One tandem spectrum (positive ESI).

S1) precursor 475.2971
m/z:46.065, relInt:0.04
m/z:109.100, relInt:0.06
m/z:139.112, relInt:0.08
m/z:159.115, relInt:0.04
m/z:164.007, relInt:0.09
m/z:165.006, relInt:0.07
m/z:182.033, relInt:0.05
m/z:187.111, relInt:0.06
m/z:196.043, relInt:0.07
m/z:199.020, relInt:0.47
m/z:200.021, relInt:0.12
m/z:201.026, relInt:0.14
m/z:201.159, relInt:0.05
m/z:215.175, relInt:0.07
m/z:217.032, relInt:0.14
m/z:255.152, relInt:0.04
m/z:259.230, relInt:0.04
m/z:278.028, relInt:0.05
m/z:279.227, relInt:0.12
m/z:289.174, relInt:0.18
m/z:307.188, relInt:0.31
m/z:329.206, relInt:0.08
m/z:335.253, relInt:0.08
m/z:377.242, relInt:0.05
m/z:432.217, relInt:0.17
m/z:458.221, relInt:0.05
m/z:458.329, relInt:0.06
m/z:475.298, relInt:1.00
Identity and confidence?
Fragments with one fitting formula: 139.112 C9H15O+, 46.065 C2H8N+. Formula: undetermined. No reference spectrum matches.

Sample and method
Organism: Homo sapiens
Instrument: 6545 Q-TOF LC/MS
Study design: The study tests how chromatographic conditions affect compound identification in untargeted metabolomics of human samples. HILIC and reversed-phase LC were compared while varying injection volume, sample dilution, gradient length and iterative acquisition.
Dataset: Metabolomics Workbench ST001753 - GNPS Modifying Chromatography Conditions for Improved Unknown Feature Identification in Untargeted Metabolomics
Keywords: GNPS
MassIVE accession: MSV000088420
